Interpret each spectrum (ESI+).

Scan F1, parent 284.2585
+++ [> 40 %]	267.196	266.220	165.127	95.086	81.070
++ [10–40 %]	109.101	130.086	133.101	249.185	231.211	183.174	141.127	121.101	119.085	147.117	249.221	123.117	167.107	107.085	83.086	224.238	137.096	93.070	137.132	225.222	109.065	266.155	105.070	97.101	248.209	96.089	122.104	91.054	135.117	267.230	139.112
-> Composition C17H34NO2+; not identified further. Eluted at 619 s.
Fragment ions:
  249.221 C17H29O+
  231.211 C17H27+
  225.222 C15H29O+
  224.238 C15H30N+
  183.174 C12H23O+
  147.117 C11H15+
  141.127 C9H17O+
  139.112 C9H15O+
  137.132 C10H17+
  137.096 C9H13O+
  135.117 C10H15+
  130.086 C6H12NO2+
  123.117 C9H15+
  119.085 C9H11+
  109.101 C8H13+
  109.065 C7H9O+
  107.085 C8H11+
  105.070 C8H9+
  97.101 C7H13+
  95.086 C7H11+
  93.070 C7H9+
  91.054 C7H7+
  83.086 C6H11+
  81.070 C6H9+

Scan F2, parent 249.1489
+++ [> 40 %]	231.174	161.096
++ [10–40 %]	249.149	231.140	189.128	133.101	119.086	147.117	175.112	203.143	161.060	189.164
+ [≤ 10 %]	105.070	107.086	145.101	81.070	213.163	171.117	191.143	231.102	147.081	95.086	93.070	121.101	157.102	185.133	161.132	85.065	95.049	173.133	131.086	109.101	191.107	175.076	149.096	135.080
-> Ion C15H21O3+, likely [M+H]+ of C15H20O3; structure open. Eluted at 548 s.
Fragment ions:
  249.149 C15H21O3+ (precursor)
  203.143 C14H19O+
  191.143 C13H19O+
  191.107 C12H15O2+
  189.128 C13H17O+
  185.133 C14H17+
  175.112 C12H15O+
  175.076 C11H11O2+
  173.133 C13H17+
  171.117 C13H15+
  161.132 C12H17+
  161.096 C11H13O+
  161.060 C10H9O2+
  157.102 C12H13+
  149.096 C10H13O+
  147.117 C11H15+
  147.081 C10H11O+
  145.101 C11H13+
  131.086 C10H11+
  119.086 C9H11+
  109.101 C8H13+
  107.086 C8H11+
  105.070 C8H9+
  95.086 C7H11+
  95.049 C6H7O+
  93.070 C7H9+
  85.065 C5H9O+
  81.070 C6H9+

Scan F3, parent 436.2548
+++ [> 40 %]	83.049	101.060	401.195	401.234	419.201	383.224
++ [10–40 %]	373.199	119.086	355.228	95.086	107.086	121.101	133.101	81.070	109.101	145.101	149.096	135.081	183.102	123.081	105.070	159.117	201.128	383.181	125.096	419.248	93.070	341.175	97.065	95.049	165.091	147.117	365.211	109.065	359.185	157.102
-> Ion C20H38NO9+, likely [M+NH4]+ of C20H34O9; structure open. A better scan would help confirm this. Eluted at 536 s.
Fragment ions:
  201.128 C14H17O+
  183.102 C10H15O3+
  165.091 C10H13O2+
  159.117 C12H15+
  157.102 C12H13+
  149.096 C10H13O+
  147.117 C11H15+
  145.101 C11H13+
  125.096 C8H13O+
  119.086 C9H11+
  109.101 C8H13+
  109.065 C7H9O+
  107.086 C8H11+
  105.070 C8H9+
  101.060 C5H9O2+
  97.065 C6H9O+
  95.086 C7H11+
  95.049 C6H7O+
  93.070 C7H9+
  83.049 C5H7O+
  81.070 C6H9+

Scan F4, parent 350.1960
+++ [> 40 %]	333.169	315.159	350.200	273.148	139.075
++ [10–40 %]	332.190	287.164	269.154	315.123	297.148	149.096	333.133	315.195	203.106	268.193	107.085	297.111	135.080	333.206	121.101
+ [≤ 10 %]	287.128	166.053	314.181	95.085	332.155	227.143	133.101	145.101	131.086	231.138	81.070	119.086	162.022	123.081	157.101	105.070
-> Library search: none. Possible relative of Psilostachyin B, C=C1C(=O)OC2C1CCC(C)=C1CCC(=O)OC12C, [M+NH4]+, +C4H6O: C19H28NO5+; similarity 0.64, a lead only. Tentative formulas, best first: C19H28NO5+ (71% of fragment height). If right, neutral C19H24O5, [M+NH4]+. Assuming C19H28NO5+: peaks explained: 333.169 C19H25O5+, 315.159 C19H23O4+, 297.148 C19H21O3+, 287.164 C18H23O3+, 287.128 C17H19O4+, 273.148 C17H21O3+, 269.154 C18H21O2+, 231.138 C15H19O2+, 227.143 C16H19O+, 203.106 C13H15O2+, 157.101 C12H13+, 149.096 C10H13O+, 145.101 C11H13+, 139.075 C8H11O2+, 131.086 C10H11+, 119.086 C9H11+, 107.085 C8H11+, 105.070 C8H9+, 95.085 C7H11+, 81.070 C6H9+. Mass differences fit NH3 to 333.169, H2O + NH3 to 315.159. Eluted at 428 s.

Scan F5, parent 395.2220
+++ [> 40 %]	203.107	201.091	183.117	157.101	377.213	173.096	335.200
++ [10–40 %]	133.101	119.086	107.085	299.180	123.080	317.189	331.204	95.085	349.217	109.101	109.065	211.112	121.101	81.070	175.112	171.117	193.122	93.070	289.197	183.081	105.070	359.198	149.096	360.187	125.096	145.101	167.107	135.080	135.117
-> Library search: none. Tentative formulas, best first: C25H31O4+ (86% of fragment height); C17H35N2O6S+ (86% of fragment height). Assuming C25H31O4+: peaks explained: 335.200 C23H27O2+, 317.189 C23H25O+, 299.180 C23H23+, 211.112 C15H15O+, 203.107 C13H15O2+, 201.091 C13H13O2+, 193.122 C12H17O2+, 183.117 C14H15+, 183.081 C13H11O+, 175.112 C12H15O+, 173.096 C12H13O+, 171.117 C13H15+, 167.107 C10H15O2+, 157.101 C12H13+, 149.096 C10H13O+, 145.101 C11H13+, 135.117 C10H15+, 125.096 C8H13O+, 119.086 C9H11+, 109.101 C8H13+, 109.065 C7H9O+, 107.085 C8H11+, 105.070 C8H9+, 95.085 C7H11+, 93.070 C7H9+, 81.070 C6H9+. Mass differences fit C2H4O2 to 335.200. Eluted at 518 s.

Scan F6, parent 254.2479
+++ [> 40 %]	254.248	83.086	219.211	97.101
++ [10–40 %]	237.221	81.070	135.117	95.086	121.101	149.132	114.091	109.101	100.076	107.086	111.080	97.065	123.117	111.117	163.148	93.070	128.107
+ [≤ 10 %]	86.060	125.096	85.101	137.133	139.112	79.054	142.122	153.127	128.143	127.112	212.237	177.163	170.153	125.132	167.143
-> Ion C16H32NO+, likely [M+H]+ of C16H31NO; structure open. Likely class: Fatty Acyls. Eluted at 649 s.
Fragment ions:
  254.248 C16H32NO+ (precursor)
  237.221 C16H29O+
  219.211 C16H27+
  212.237 C14H30N+
  177.163 C13H21+
  170.153 C10H20NO+
  167.143 C11H19O+
  153.127 C10H17O+
  142.122 C8H16NO+
  139.112 C9H15O+
  137.133 C10H17+
  135.117 C10H15+
  128.143 C8H18N+
  128.107 C7H14NO+
  127.112 C8H15O+
  125.132 C9H17+
  125.096 C8H13O+
  123.117 C9H15+
  114.091 C6H12NO+
  111.117 C8H15+
  111.080 C7H11O+
  109.101 C8H13+
  107.086 C8H11+
  100.076 C5H10NO+
  97.101 C7H13+
  97.065 C6H9O+
  95.086 C7H11+
  93.070 C7H9+
  86.060 C4H8NO+
  85.101 C6H13+
  83.086 C6H11+
  81.070 C6H9+
  79.054 C6H7+

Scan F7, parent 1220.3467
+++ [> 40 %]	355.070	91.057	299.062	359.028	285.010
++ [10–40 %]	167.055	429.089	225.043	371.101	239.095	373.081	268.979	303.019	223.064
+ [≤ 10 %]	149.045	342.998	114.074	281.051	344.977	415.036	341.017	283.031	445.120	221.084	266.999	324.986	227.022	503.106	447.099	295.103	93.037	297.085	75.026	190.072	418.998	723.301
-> Reads as siloxane background ion. Eluted at 775 s.

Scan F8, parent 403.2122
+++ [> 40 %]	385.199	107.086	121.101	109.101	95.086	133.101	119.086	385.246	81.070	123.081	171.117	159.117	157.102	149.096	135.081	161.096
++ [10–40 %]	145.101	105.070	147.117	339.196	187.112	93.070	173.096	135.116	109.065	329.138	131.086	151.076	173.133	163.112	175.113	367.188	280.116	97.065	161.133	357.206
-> Composition C23H31O6+; not identified further. Eluted at 544 s.
Fragment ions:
  357.206 C22H29O4+
  339.196 C22H27O3+
  329.138 C19H21O5+
  187.112 C13H15O+
  173.133 C13H17+
  173.096 C12H13O+
  171.117 C13H15+
  163.112 C11H15O+
  161.133 C12H17+
  161.096 C11H13O+
  159.117 C12H15+
  157.102 C12H13+
  151.076 C9H11O2+
  149.096 C10H13O+
  147.117 C11H15+
  145.101 C11H13+
  135.116 C10H15+
  131.086 C10H11+
  119.086 C9H11+
  109.101 C8H13+
  109.065 C7H9O+
  107.086 C8H11+
  105.070 C8H9+
  97.065 C6H9O+
  95.086 C7H11+
  93.070 C7H9+
  81.070 C6H9+

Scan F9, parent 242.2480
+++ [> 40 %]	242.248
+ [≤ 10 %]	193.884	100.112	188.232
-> Tentative composition C15H32NO+. Eluted at 662 s.

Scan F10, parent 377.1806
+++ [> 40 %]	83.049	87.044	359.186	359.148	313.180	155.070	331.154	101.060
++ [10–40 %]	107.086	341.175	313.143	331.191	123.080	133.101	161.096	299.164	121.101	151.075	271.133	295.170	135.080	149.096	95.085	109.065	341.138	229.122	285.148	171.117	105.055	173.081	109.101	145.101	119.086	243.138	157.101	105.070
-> Ion C17H29O9+, likely [M+H]+ of C17H28O9; structure open. A better scan would help confirm this. Eluted at 416 s.
Fragment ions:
  243.138 C16H19O2+
  229.122 C15H17O2+
  173.081 C8H13O4+
  171.117 C13H15+
  161.096 C11H13O+
  157.101 C12H13+
  155.070 C8H11O3+
  151.075 C9H11O2+
  149.096 C10H13O+
  145.101 C11H13+
  119.086 C9H11+
  109.101 C8H13+
  109.065 C7H9O+
  107.086 C8H11+
  105.070 C8H9+
  105.055 C4H9O3+
  101.060 C5H9O2+
  95.085 C7H11+
  87.044 C4H7O2+
  83.049 C5H7O+

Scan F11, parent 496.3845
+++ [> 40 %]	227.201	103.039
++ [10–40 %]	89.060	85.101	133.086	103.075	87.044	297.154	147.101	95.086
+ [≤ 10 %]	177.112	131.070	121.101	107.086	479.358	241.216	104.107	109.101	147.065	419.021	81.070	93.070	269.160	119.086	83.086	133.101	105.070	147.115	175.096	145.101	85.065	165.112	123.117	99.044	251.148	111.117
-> Ion C25H54NO8+, likely [M+NH4]+ of C25H50O8; structure open. Eluted at 648 s.
Chance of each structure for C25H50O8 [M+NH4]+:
  CCCCCCCCCCCC(=O)OCCOCCOCCOCCOCCOCCOC 0.09
  CCCCCCCCCCCCCOCCOCCOCCOCCOCCOCC(=O)O 0.04
  other 0.87
Fragment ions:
  479.358 C25H51O8+
  297.154 C12H25O8+
  269.160 C11H25O7+
  251.148 C11H23O6+
  241.216 C15H29O2+
  227.201 C14H27O2+
  177.112 C8H17O4+
  175.096 C8H15O4+
  165.112 C7H17O4+
  147.101 C7H15O3+
  147.065 C6H11O4+
  145.101 C11H13+
  131.070 C6H11O3+
  123.117 C9H15+
  119.086 C9H11+
  111.117 C8H15+
  109.101 C8H13+
  107.086 C8H11+
  105.070 C8H9+
  103.075 C5H11O2+
  103.039 C4H7O3+
  99.044 C5H7O2+
  95.086 C7H11+
  93.070 C7H9+
  89.060 C4H9O2+
  87.044 C4H7O2+
  85.101 C6H13+
  85.065 C5H9O+
  83.086 C6H11+
  81.070 C6H9+

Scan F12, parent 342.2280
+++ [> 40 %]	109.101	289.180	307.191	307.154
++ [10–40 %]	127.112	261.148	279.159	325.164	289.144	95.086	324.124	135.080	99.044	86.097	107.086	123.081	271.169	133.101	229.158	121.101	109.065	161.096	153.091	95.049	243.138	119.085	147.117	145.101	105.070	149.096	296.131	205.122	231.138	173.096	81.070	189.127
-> Tentative composition C18H32NO5+. Eluted at 391 s.
Fragment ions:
  307.191 C18H27O4+
  289.180 C18H25O3+
  279.159 C16H23O4+
  271.169 C18H23O2+
  261.148 C16H21O3+
  243.138 C16H19O2+
  231.138 C15H19O2+
  229.158 C16H21O+
  173.096 C12H13O+
  161.096 C11H13O+
  153.091 C9H13O2+
  149.096 C10H13O+
  147.117 C11H15+
  145.101 C11H13+
  127.112 C8H15O+
  119.085 C9H11+
  109.101 C8H13+
  109.065 C7H9O+
  107.086 C8H11+
  105.070 C8H9+
  99.044 C5H7O2+
  95.086 C7H11+
  95.049 C6H7O+
  86.097 C5H12N+
  81.070 C6H9+

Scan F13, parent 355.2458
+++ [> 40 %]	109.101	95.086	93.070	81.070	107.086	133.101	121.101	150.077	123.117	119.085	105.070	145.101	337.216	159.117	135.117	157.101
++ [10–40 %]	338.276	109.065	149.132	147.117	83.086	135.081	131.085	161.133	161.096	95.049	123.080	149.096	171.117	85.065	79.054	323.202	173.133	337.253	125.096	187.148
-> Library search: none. Tentative formulas, best first: C16H31N6O3+ (91% of fragment height). By mass alone: 173.133 C13H17+, 171.117 C13H15+, 161.133 C12H17+, 159.117 C12H15+, 157.101 C12H13+, 150.077 C6H8N5+, 149.132 C11H17+, 149.096 C10H13O+, 147.117 C11H15+, 145.101 C11H13+, 135.117 C10H15+, 131.085 C10H11+, 125.096 C8H13O+, 123.117 C9H15+, 119.085 C9H11+, 109.101 C8H13+, 109.065 C7H9O+, 107.086 C8H11+, 105.070 C8H9+, 95.086 C7H11+, 95.049 C6H7O+, 93.070 C7H9+, 85.065 C5H9O+, 83.086 C6H11+, 81.070 C6H9+, 79.054 C6H7+. Eluted at 641 s.

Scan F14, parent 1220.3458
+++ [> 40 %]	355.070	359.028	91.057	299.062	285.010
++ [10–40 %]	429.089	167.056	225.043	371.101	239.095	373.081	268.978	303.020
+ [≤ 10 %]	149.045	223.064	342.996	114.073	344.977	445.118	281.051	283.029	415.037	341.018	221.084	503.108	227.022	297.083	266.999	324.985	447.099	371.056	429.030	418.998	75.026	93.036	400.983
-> Reads as siloxane background ion. Eluted at 695 s.

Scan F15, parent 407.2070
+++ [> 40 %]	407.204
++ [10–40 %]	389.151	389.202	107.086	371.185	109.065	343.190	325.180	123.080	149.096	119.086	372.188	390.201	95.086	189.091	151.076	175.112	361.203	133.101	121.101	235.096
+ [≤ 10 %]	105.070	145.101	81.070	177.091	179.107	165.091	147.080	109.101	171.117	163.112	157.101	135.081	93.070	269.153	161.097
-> Tentative composition C22H31O7+. Eluted at 450 s.
Fragment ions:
  407.204 C22H31O7+ (precursor)
  371.185 C22H27O5+
  343.190 C21H27O4+
  325.180 C21H25O3+
  269.153 C18H21O2+
  235.096 C13H15O4+
  189.091 C12H13O2+
  179.107 C11H15O2+
  177.091 C11H13O2+
  175.112 C12H15O+
  171.117 C13H15+
  165.091 C10H13O2+
  163.112 C11H15O+
  161.097 C11H13O+
  157.101 C12H13+
  151.076 C9H11O2+
  149.096 C10H13O+
  147.080 C10H11O+
  145.101 C11H13+
  119.086 C9H11+
  109.101 C8H13+
  109.065 C7H9O+
  107.086 C8H11+
  105.070 C8H9+
  95.086 C7H11+
  93.070 C7H9+
  81.070 C6H9+

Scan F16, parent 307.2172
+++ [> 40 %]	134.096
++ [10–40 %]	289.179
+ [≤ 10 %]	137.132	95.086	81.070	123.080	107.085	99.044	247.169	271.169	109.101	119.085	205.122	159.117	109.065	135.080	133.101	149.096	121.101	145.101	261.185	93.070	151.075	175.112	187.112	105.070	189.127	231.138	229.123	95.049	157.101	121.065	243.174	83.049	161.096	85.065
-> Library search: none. Tentative formulas, best first: C21H27N2+ (61% of fragment height). By mass alone: 137.132 C10H17+, 134.096 C9H12N+, 107.085 C8H11+, 99.044 C5H7O2+, 95.086 C7H11+, 81.070 C6H9+. Eluted at 493 s.

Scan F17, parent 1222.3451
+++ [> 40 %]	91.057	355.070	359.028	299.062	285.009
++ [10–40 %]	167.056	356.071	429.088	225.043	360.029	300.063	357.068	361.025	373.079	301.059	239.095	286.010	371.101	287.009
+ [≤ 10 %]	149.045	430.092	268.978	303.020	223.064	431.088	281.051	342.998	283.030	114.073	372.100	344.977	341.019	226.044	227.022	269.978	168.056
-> Reads as siloxane background ion. Eluted at 750 s.

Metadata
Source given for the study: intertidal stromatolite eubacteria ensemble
Acquired on: Q Exactive
Preparation in this study: Water filtered, solid-phase extracted (PPL), eluted with methanol; reverse-phase C18 LC-MS on Q Exactive, positive electrospray.
Sample metadata: method: C18 reverse phase, positive ESI, Q Exactive; site: S5; setting: stromatolite barrage pool; material: pool water (dissolved organic matter)
Title: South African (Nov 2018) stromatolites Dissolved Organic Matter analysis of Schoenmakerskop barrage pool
